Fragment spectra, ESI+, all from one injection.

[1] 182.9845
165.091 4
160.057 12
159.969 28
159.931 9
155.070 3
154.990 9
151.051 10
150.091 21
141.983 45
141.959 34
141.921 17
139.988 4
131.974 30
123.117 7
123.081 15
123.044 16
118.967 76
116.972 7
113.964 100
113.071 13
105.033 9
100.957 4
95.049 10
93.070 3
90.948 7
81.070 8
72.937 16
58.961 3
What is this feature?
Likely inorganic or metal-containing ion. It comes off at 294 s.

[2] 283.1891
218.053 14
217.049 7
209.153 15 C13H21O2+ (C3H6O2 lost)
191.143 100 C13H19O+ (C3H8O3 lost)
184.126 3
173.132 6 C13H17+
163.148 12 C12H19+
149.132 4
149.096 5 C10H13O+
147.117 14 C11H15+
135.117 6 C10H15+
135.080 6 C9H11O+
133.101 5 C10H13+
121.065 4
109.101 4 C8H13+
107.085 6 C8H11+
95.085 13 C7H11+
93.070 4
89.060 4
85.065 5 C5H9O+
84.960 4
81.070 15 C6H9+
69.070 5 C5H9+
Best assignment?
Likely formula C16H26O4 ([M+H]+, ion C16H27O4+). It comes off at 296 s.

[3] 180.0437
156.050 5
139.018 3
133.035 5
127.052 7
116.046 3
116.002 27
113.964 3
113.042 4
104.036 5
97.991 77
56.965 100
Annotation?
Likely calcium adduct ion: CaC6H10N3O+. It comes off at 296 s.

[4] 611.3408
293.185 24 C16H25N2O3+
275.175 24 C16H23N2O2+
168.102 100 C9H14NO2+
150.091 20 C9H12NO+
108.081 4
What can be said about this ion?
Tentative composition C33H47N4O7+. This scan alone may not settle the call. It comes off at 297 s.

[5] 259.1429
259.144 100 precursor
231.149 97 C14H19N2O+ (CO lost)
223.049 5
216.139 10 C14H18NO+ (HNCO lost)
214.123 8 C14H16NO+ (CH3NO lost)
189.102 6 C11H13N2O+ (C4H6O lost)
184.989 5
177.007 22
167.023 5
149.012 20
131.002 7
122.060 7 C7H8NO+
Identity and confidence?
Tentative composition C15H19N2O2+. It comes off at 300 s.

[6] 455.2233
455.224 100 precursor
285.116 2
267.120 38 C12H20NaO5+
245.138 12 C12H21O5+
211.094 51 C9H16NaO4+
189.112 7 C9H17O4+
125.096 4 C8H13O+
123.080 2
121.101 2
107.085 2
97.101 2
95.086 2
93.070 2 C7H9+
Identity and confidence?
Tentative composition C21H36NaO9+. It comes off at 301 s.

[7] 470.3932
470.395 100 precursor
452.384 3 C26H50N3O3+ (H2O lost)
338.325 3
325.320 5 C20H41N2O+
297.288 2
285.218 2
228.159 3 C12H22NO3+
226.216 67 C14H28NO+
109.101 2
Identity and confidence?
Likely formula C26H51N3O4 ([M+H]+, ion C26H52N3O4+). This scan alone may not settle the call. It comes off at 301 s.

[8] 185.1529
167.143 40 C11H19O+ (H2O lost)
163.018 5
149.132 100 C11H17+ (2 H2O lost)
143.919 5
125.133 7 C9H17+ (C2H4O2 lost)
125.096 7 C8H13O+ (C3H8O lost)
123.117 8 C9H15+ (C2H6O2 lost)
121.101 21 C9H13+ (C2H8O2 lost)
120.965 6
115.087 7
115.075 5 C6H11O2+ (C5H10 lost)
111.080 20 C7H11O+ (C4H10O lost)
109.101 18 C8H13+ (C3H8O2 lost)
107.085 25 C8H11+ (C3H10O2 lost)
97.101 10 C7H13+ (C4H8O2 lost)
97.065 22 C6H9O+ (C5H12O lost)
95.085 18 C7H11+ (C4H10O2 lost)
93.070 25 C7H9+ (C4H12O2 lost)
84.960 7
83.085 57 C6H11+
81.070 18 C6H9+
71.086 9 C5H11+
71.049 7 C4H7O+
69.070 51 C5H9+
67.054 9 C5H7+
57.070 16 C4H9+
57.034 6 C3H5O+
55.055 13 C4H7+
Annotation?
Likely delta-Undecalactone, CCCCCCC1CCCC(=O)O1 or a close isomer (C11H20O2, [M+H]+). It comes off at 302 s.
Structure candidates, most likely first: delta-Undecalactone, CCCCCCC1CCCC(=O)O1 as [M+H]+, p=0.23; 3S-hydroxy-undecanoic acid, CCCCCCCCC(O)CC(=O)O as [M+H-H2O]+, p=0.05; gamma-Undecalactone, CCCCCCCC1CCC(=O)O1 as [M+H]+, p=0.05; CCCCCCC1(C)CCC(=O)O1 as [M+H]+, p=0.04; other, p=0.63

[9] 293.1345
293.136 100 precursor
275.200 14
262.117 7 C13H19NaO4+•
218.091 29 C11H15NaO3+•
177.128 4 C12H17O+
159.116 3 C12H15+
151.112 9 C10H15O+
149.096 3 C10H13O+
147.117 11 C11H15+
137.096 3 C9H13O+
135.117 3 C10H15+
133.101 8 C10H13+
125.096 3 C8H13O+
123.117 3 C9H15+
123.081 3 C8H11O+
121.101 9 C9H13+
119.085 7 C9H11+
109.101 11 C8H13+
109.065 14 C7H9O+
107.085 10 C8H11+
105.070 3 C8H9+
95.085 12 C7H11+
95.049 3 C6H7O+
93.069 7 C7H9+
81.070 15 C6H9+
79.054 3 C6H7+
69.070 3 C5H9+
55.055 3 C4H7+
Which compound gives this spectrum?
Tentative composition C14H22NaO5+. It comes off at 304 s.

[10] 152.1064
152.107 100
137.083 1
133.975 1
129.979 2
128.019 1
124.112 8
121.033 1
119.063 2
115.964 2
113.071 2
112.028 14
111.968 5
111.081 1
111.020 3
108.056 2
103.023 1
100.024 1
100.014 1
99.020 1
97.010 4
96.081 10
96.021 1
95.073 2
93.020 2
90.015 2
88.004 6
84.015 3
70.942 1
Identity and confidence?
Tentative composition C9H14NO+. This spectrum alone may not be enough to confirm it. It comes off at 304 s.

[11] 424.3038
424.305 19 precursor
370.239 6
305.127 17
287.117 15
272.139 4
256.190 100 C14H26NO3+
238.180 49 C14H24NO2+
212.164 62 C12H22NO2+
169.122 4 C10H17O2+
148.049 4
146.060 5 C9H8NO+
115.087 4
112.998 4
Identity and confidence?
Tentative composition C24H42NO5+. It comes off at 304 s.

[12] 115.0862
115.087 100 precursor
87.092 14 C4H11N2+ (CO lost)
58.065 22 C3H8N+ (C2H3NO lost)
56.050 3 C3H6N+ (C2H5NO lost)
What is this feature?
Tentatively 1,3-Dimethyl-2-imidazolidinone, CN1CCN(C)C1=O (C5H10N2O, [M+H]+). It comes off at 304 s.
Structure candidates for C5H10N2O [M+H]+, most likely first: 1,3-Dimethyl-2-imidazolidinone, CN1CCN(C)C1=O, p=0.68; 1-methylpiperazin-2-one, CN1CCNCC1=O, p=0.07; other, p=0.25

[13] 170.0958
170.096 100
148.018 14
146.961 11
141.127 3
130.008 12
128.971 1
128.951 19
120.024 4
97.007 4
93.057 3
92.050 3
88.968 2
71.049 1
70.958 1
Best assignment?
Tentative composition C12H12N+. It comes off at 305 s.

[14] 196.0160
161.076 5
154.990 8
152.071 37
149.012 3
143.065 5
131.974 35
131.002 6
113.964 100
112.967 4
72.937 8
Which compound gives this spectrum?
Likely iron adduct ion: FeC6H10N3O+. It comes off at 305 s.

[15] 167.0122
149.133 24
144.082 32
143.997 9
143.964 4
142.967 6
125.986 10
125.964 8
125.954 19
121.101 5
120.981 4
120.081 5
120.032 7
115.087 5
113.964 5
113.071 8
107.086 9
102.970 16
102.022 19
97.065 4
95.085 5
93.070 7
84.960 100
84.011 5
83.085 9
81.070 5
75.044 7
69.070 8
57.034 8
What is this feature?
Likely inorganic or metal-containing ion. This scan alone may not settle the call. It comes off at 306 s.

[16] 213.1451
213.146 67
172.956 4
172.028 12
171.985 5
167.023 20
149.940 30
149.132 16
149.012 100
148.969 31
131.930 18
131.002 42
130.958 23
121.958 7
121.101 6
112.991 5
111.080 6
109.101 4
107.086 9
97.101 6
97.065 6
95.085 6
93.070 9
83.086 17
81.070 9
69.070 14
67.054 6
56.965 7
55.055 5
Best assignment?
Likely inorganic or metal-containing ion. This scan alone may not settle the call. It comes off at 306 s.

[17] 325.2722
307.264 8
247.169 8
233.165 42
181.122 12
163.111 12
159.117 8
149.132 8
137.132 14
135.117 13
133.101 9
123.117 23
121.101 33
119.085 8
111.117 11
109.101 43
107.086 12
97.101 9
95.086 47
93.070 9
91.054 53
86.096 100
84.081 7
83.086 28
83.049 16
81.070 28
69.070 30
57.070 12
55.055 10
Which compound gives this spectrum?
By mass alone: 149.132 C11H17+, 137.132 C10H17+, 135.117 C10H15+, 123.117 C9H15+, 121.101 C9H13+, 119.085 C9H11+, 111.117 C8H15+, 109.101 C8H13+, 107.086 C8H11+, 97.101 C7H13+, 95.086 C7H11+, 93.070 C7H9+, 91.054 C7H7+, 86.096 C5H12N+, 84.081 C5H10N+, 83.086 C6H11+, 83.049 C5H7O+, 81.070 C6H9+, 69.070 C5H9+, 57.070 C4H9+, 55.055 C4H7+. Often a marker: 91.054 (benzyl or tropylium), 86.096 (leucine or isoleucine immonium); isomers are possible. It comes off at 307 s.

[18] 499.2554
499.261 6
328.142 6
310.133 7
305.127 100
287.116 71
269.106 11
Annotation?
Tentative formulas, best first: C29H36N2NaO4+, score 0.18. It comes off at 307 s.

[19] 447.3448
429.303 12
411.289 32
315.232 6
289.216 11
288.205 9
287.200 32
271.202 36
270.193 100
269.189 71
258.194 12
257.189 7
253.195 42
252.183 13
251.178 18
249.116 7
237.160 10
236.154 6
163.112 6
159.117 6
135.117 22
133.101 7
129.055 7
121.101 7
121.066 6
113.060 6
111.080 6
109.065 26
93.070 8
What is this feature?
Ion formula C28H47O4+; adduct and structure open. This scan alone may not settle the call. Some main peaks are unassigned, so the spectrum may be mixed. It comes off at 310 s.

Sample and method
Sample origin: Equus quagga boehmi
Instrument: Q Exactive
Method: LC-MS/MS, Q Exactive, DDA
Material: feces
Extract: 50% methanol
Dataset: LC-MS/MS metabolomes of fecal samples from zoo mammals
